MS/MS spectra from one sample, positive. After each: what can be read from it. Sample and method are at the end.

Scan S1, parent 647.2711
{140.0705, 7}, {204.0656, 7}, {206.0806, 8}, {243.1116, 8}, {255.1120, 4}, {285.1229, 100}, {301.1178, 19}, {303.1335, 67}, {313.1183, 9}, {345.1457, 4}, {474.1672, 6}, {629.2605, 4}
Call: Best ion formula, uncertain: C33H43O13+. This scan alone may not settle the call. Some main peaks are unassigned, so the spectrum may be mixed. RT = 5.3 min

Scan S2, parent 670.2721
{71.0497, 5} C4H7O+, {85.0288, 6} C4H5O2+, {129.0545, 3}, {151.0388, 3}, {153.0546, 6} C8H9O3+, {163.0388, 100} C9H7O3+, {167.0702, 5} C9H11O3+, {183.0650, 40} C9H11O4+, {262.0709, 3}, {325.0914, 36} C15H17O8+
Call: Best ion formula, uncertain: C31H44NO15+. (p = 0.64). RT = 4.4 min

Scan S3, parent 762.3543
{93.0702, 12} C7H9+, {97.0287, 86} C5H5O2+, {107.0863, 8} C8H11+, {119.0856, 28} C9H11+, {121.1011, 26} C9H13+, {123.0443, 8} C7H7O2+, {149.0592, 13} C9H9O2+, {149.0960, 28} C10H13O+, {151.0745, 8} C9H11O2+, {154.8522, 7}, {159.0443, 9} C10H7O2+, {163.0751, 10} C10H11O2+, {164.0828, 8}, {165.0917, 8} C10H13O2+, {167.1063, 11} C10H15O2+, {171.0789, 6}, {189.0908, 24} C12H13O2+, {199.1118, 21} C14H15O+, {203.1057, 13} C13H15O2+, {217.1214, 54} C14H17O2+, {227.1061, 11} C15H15O2+, {245.1169, 100} C15H17O3+, {263.1276, 65} C15H19O4+, {281.1380, 62} C15H21O5+, {362.2361, 7}, {425.1787, 17}, {490.4411, 8}, {491.4125, 7}, {526.9700, 7}
Call: Likely formula C35H52O17 ([M+NH4]+, ion C35H56NO17+). (p = 0.77). RT = 5.2 min

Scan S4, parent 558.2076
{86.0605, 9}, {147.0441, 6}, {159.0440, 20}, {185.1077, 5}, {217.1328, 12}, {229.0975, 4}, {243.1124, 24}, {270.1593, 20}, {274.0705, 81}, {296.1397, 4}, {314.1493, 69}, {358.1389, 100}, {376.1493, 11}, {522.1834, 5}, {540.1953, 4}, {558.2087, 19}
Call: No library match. Candidate ion formulas, none certain: C27H32N3O10+ (86% of fragment height). If right, neutral C27H31N3O10, [M+H]+. Under C27H32N3O10+: main product ions: 376.1493 C18H22N3O6+, 358.1389 C18H20N3O5+, 314.1493 C17H20N3O3+, 296.1397 C17H18N3O2+, 274.0705 C14H12NO5+, 270.1593 C16H20N3O+, 243.1124 C14H15N2O2+, 217.1328 C13H17N2O+, 185.1077 C12H13N2+, 159.0440 C10H7O2+, 147.0441 C9H7O2+, 86.0605 C4H8NO+. RT = 4.2 min

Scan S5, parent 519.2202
{203.0523, 12} C6H12NaO6+, {271.0595, 37} C15H11O5+, {369.1514, 100} C16H26NaO8+, {519.2200, 19} precursor
Call: Best ion formula, uncertain: C25H36NaO10+. (p = 0.73). RT = 5.2 min

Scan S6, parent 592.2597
{151.0752, 13} C9H11O2+, {161.0595, 100} C10H9O2+, {179.0700, 51} C10H11O3+, {355.1020, 4} C16H19O9+
Call: Likely formula C26H38O14 ([M+NH4]+, ion C26H42NO14+). This scan alone may not settle the call. (p = 0.90). RT = 5.2 min

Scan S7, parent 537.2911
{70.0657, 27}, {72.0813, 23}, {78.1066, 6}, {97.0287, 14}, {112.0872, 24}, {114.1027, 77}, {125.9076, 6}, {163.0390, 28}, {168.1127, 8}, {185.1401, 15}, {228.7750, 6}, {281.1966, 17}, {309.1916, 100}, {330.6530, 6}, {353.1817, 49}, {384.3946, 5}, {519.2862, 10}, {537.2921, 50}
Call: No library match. Candidate ion formulas, none certain: C26H41N4O8+ (80% of fragment height). By mass alone: 168.1127 C8H14N3O+, 114.1027 C5H12N3+, 112.0872 C5H10N3+, 97.0287 C5H5O2+, 72.0813 C4H10N+, 70.0657 C4H8N+. RT = 4.6 min

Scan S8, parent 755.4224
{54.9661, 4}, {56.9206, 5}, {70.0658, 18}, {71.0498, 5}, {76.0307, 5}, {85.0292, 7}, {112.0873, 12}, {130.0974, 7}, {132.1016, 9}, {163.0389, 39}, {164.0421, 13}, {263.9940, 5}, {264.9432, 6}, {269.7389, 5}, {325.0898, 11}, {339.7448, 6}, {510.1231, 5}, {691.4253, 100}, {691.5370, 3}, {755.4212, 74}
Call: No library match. No confident formula. By mass alone: 132.1016 C6H14NO2+, 130.0974 C5H12N3O+, 112.0873 C5H10N3+. RT = 4.1 min

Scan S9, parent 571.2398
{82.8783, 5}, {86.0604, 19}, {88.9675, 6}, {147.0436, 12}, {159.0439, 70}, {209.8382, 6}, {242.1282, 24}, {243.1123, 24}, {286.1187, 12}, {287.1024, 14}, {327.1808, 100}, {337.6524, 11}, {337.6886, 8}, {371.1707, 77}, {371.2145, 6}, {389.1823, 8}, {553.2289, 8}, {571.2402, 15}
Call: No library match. Candidate ion formulas, none certain: C28H35N4O9+ (82% of fragment height). By mass alone: 86.0604 C4H8NO+. RT = 4.1 min

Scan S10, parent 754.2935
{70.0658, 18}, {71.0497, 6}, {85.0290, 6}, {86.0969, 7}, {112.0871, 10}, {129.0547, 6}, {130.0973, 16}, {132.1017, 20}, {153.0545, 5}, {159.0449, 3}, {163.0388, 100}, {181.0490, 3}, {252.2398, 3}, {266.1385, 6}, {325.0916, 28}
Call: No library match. No confident formula. By mass alone: 153.0545 C8H9O3+, 132.1017 C6H14NO2+, 130.0973 C5H12N3O+, 129.0547 C6H9O3+, 112.0871 C5H10N3+, 86.0969 C5H12N+, 71.0497 C4H7O+. RT = 4.1 min

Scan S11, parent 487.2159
{333.0786, 50} C11H18NaO10+, {335.0941, 19} C11H20NaO10+, {487.2144, 100} precursor
Call: Tentatively C=CC(C)(CCC=C(C)CO)OC1OC(COC2OCC(O)(CO)C2O)C(O)C(O)C1O or a related isomer (C21H36O11, [M+Na]+). (p = 0.51). RT = 4.1 min.
Candidates for C21H36O11 [M+Na]+, with the chance of each: C=CC(C)(CCC=C(C)CO)OC1OC(COC2OCC(O)C(O)C2O)C(O)C(O)C1O 0.08; C=CC(C)(CCC=C(C)CO)OC1OC(COC2OCC(O)(CO)C2O)C(O)C(O)C1O 0.05; none of these 0.87

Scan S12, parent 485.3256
{71.0497, 23} C4H7O+, {85.0289, 29} C4H5O2+, {95.0860, 7} C7H11+, {107.0856, 4} C8H11+, {119.0859, 5} C9H11+, {129.0542, 8} C6H9O3+, {133.1011, 4} C10H13+, {145.0288, 5} C9H5O2+, {159.1164, 4} C12H15+, {163.1482, 5} C12H19+, {173.1321, 4}, {175.1478, 5} C13H19+, {177.0544, 100} C10H9O3+, {185.1324, 6} C14H17+, {187.1479, 25} C14H19+, {189.1271, 4} C13H17O+, {189.1638, 5} C14H21+, {199.1476, 8} C15H19+, {201.1637, 17} C15H21+, {203.1428, 19} C14H19O+, {205.1585, 5} C14H21O+, {213.1641, 5} C16H21+, {217.1584, 7} C15H21O+, {231.1743, 4}, {320.1126, 6}, {321.1169, 12}, {339.1074, 6}, {391.2990, 4} C28H39O+ loss of C2H6O4, {403.2995, 6} C29H39O+ loss of CH6O4, {405.3139, 4}, {421.3098, 11} C29H41O2+ loss of CH2O2 + H2O, {423.3267, 6} C29H43O2+ loss of CH2O3, {439.3200, 12} C29H43O3+ loss of CH2O2, {449.3043, 7} C30H41O3+ loss of 2 H2O, {467.3155, 10} C30H43O4+ loss of H2O, {485.3257, 20} precursor
Call: The ion is C30H45O5+. This scan alone may not settle the call. (p = 0.97). RT = 5.1 min

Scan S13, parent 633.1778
{217.0466, 3} C10H10NaO4+, {275.0727, 1}, {317.0839, 12} C11H18NaO9+, {321.0720, 4}, {335.0940, 32} C11H20NaO10+, {339.0856, 1} C19H15O6+, {465.1391, 1}, {467.1536, 3}, {493.1304, 6} C21H26NaO12+, {495.1326, 2}, {511.1420, 8} C21H28NaO13+, {589.1866, 1}, {615.1658, 1}, {633.1780, 100} precursor
Call: Likely formula C28H34O15 ([M+Na]+, ion C28H34NaO15+). (p = 1.00). RT = 4.9 min.
Candidates for C28H34O15 [M+Na]+, with the chance of each: O=C(O)C1=COC(OC2OC(COC3OCC(O)C(O)C3O)C(O)C(O)C2O)C2=C(COC(=O)c3ccccc3)CCC12 0.25; none of these 0.75

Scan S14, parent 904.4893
{74.0242, 3}, {227.1999, 3}, {255.1946, 3}, {280.2267, 5} C17H30NO2+, {298.2371, 15} C17H32NO3+, {344.2426, 25} C18H34NO5+, {362.2530, 100} C18H36NO6+
Call: Best ion formula, uncertain: C44H74NO18+. This scan alone may not settle the call. (p = 0.60). RT = 5.3 min

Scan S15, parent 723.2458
{121.1012, 4} C9H13+, {151.0753, 5} C9H11O2+, {161.0594, 100} C10H9O2+, {162.0628, 44}, {167.1064, 9} C10H15O2+, {168.1096, 3}, {179.0699, 65} C10H11O3+, {180.0733, 28}, {367.1361, 3}
Call: Likely formula C32H44O17 ([M+Na]+, ion C32H44NaO17+). This scan alone may not settle the call. (p = 0.93). RT = 4.8 min

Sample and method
Source: Rotheca myricoides
MS platform: Orbitrap Fusion
This injection: setting: botanical garden, adult live plants; material: flower
Study: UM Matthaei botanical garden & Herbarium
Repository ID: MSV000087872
